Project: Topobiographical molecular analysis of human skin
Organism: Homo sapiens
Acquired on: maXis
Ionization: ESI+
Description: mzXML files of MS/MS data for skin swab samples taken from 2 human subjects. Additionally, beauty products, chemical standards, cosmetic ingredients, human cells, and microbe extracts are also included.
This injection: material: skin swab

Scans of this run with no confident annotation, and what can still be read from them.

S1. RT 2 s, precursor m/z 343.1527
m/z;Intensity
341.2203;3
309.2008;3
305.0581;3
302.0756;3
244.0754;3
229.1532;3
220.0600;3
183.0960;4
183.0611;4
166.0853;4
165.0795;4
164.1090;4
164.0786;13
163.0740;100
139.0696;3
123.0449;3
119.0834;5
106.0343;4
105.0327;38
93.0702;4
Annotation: [M+H]+ of C20H22O5; probably Di(propylene glycol) dibenzoate, CC(COCC(C)OC(=O)c1ccccc1)OC(=O)c1ccccc1 or a near isomer. Likely class: Benzene and substituted derivatives. (p = 0.82).
Annotated peaks: 93.0702 C7H9+; 105.0327 C7H5O+; 119.0834 C9H11+; 163.0740 C10H11O2+
Structure candidates for C20H22O5 [M+H]+, most likely first: 0.30 Di(propylene glycol) dibenzoate, CC(COCC(C)OC(=O)c1ccccc1)OC(=O)c1ccccc1; 0.11 2-(2-benzoyloxypropoxy)propyl benzoate, CC(COC(=O)c1ccccc1)OCC(C)OC(=O)c1ccccc1; 0.10 3-(3-benzoyloxypropoxy)propyl benzoate, O=C(OCCCOCCCOC(=O)c1ccccc1)c1ccccc1; 0.09 2-(1-benzoyloxypropan-2-yloxy)propyl benzoate, CC(COC(=O)c1ccccc1)OC(C)COC(=O)c1ccccc1; 0.40 not listed

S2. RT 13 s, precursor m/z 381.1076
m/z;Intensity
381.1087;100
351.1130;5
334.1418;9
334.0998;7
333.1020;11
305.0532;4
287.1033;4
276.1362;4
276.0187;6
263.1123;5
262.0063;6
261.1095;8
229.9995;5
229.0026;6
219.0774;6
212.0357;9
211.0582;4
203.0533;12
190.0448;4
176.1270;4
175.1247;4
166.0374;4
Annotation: Best ion formula, uncertain: C20H22KO5+. Another ion of the same compound would help confirm this.

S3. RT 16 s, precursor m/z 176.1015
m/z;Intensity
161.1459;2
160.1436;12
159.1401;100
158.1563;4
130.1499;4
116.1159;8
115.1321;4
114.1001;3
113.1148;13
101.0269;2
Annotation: Ion formula C6H14N3O3+; adduct and structure open. A better scan would help confirm this. Much of the strong signal is not assigned to this ion.

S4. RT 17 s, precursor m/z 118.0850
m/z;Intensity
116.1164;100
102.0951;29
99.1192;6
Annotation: Ion formula C5H12NO2+; adduct and structure open. A better scan would help confirm this.

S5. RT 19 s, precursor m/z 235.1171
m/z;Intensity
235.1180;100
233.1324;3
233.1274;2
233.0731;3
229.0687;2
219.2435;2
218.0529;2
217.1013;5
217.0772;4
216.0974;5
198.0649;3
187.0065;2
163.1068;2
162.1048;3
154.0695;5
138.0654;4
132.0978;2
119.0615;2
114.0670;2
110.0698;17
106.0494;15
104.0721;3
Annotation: Best ion formula, uncertain: C11H15N4O2+. A better scan would help confirm this.

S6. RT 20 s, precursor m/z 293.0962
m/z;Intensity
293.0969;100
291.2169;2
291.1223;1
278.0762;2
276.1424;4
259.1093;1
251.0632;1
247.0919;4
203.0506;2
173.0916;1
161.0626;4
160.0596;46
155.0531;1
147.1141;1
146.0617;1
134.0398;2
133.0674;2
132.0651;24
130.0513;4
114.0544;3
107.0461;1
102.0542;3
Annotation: Likely EDTA, O=C(O)CN(CCN(CC(=O)O)CC(=O)O)CC(=O)O (C10H16N2O8, [M+H]+). Likely class: Carboxylic acids and derivatives. (p = 0.88).
Annotated peaks: 102.0542 C4H8NO2+; 114.0544 C5H8NO2+; 132.0651 C5H10NO3+; 160.0596 C6H10NO4+ (*CCN(CC(=O)O)CC(=O)O); 203.0506 C3H11N2O8+ loss of C7H6; 247.0919 C9H15N2O6+ loss of CH2O2; 293.0969 precursor
Structure candidates for C10H16N2O8 [M+H]+, most likely first: 0.88 EDTA, O=C(O)CN(CCN(CC(=O)O)CC(=O)O)CC(=O)O; 0.12 not listed

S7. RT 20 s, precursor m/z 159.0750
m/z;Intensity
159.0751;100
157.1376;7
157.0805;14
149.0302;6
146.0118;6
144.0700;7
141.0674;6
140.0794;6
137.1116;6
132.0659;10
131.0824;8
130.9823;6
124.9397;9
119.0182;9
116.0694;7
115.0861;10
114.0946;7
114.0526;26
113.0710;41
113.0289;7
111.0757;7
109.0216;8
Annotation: Best ion formula, uncertain: C6H11N2O3+.

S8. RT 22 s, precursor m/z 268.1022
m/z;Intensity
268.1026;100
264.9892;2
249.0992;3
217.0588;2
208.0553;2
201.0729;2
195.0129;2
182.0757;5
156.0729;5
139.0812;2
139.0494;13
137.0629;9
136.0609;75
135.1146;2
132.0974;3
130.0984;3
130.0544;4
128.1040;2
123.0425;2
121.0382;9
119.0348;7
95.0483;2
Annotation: Likely formula C10H13N5O4 ([M+H]+, ion C10H14N5O4+). Likely class: Purine nucleosides. (p = 0.86).
Annotated peaks: 121.0382 C6H5N2O+; 136.0609 C5H6N5+; 139.0494 C6H7N2O2+; 268.1026 precursor
Structure candidates for C10H13N5O4 [M+H]+, most likely first: 0.25 Adenosine, Nc1ncnc2c1ncn2C1OC(CO)C(O)C1O; 0.75 not listed
